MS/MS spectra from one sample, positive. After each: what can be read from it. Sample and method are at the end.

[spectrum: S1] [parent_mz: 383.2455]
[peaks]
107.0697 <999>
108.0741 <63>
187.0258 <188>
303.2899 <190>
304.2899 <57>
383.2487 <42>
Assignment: [M+H]+ of C18H38O6S; probably 2-(2-tetradecoxyethoxy)ethyl hydrogen sulfate, CCCCCCCCCCCCCCOCCOCCOS(=O)(=O)O or a near isomer. Observed at 399 s.
Candidates for C18H38O6S [M+H]+, with the chance of each: 2-(2-tetradecoxyethoxy)ethyl hydrogen sulfate, CCCCCCCCCCCCCCOCCOCCOS(=O)(=O)O, p=0.75; other, p=0.25
Fragment ions: 383.2487: C18H39O6S+ (precursor); 303.2899: C18H39O3+ (SO3 lost); 187.0258: C4H11O6S+; 107.0697: C4H11O3+

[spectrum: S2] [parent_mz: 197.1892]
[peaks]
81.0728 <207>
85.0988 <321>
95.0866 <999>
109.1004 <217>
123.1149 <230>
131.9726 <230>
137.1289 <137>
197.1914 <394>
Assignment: C13H25O+; most likely C13H26O2 as [M+H-H2O]+. No structure assigned. A better scan would help confirm this. Observed at 399 s.
Candidates for C13H26O2 [M+H-H2O]+, with the chance of each: Tridecanoic acid, CCCCCCCCCCCCC(=O)O, p=0.26; other, p=0.74
Fragment ions: 197.1914: C13H25O+ (precursor); 109.1004: C8H13+ (C5H12O lost); 95.0866: C7H11+

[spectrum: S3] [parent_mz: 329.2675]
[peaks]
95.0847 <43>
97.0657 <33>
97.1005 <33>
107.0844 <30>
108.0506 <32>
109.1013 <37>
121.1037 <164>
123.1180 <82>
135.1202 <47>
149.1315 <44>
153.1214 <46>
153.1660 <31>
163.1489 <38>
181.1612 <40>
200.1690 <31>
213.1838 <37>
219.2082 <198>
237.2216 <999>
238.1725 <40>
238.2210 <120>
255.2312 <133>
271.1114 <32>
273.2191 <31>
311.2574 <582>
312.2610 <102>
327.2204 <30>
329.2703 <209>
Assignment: Likely the lipid MG 16:1 (C19H36O4, [M+H]+). Observed at 399 s.
Fragment ions: 329.2703: C19H37O4+ (precursor); 311.2574: C19H35O3+ (H2O lost); 255.2312: C16H31O2+ (C3H6O2 lost); 237.2216: C16H29O+ (C3H8O3 lost); 149.1315: C11H17+; 123.1180: C9H15+; 95.0847: C7H11+

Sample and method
Organism or sample type: Homo sapiens
MS platform: maXis
Preparation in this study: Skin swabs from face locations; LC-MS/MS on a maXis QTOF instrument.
Material: facial skin swab
Time: day 14, 84 hours after use
Treatment: Colgate facial cleanser
Project: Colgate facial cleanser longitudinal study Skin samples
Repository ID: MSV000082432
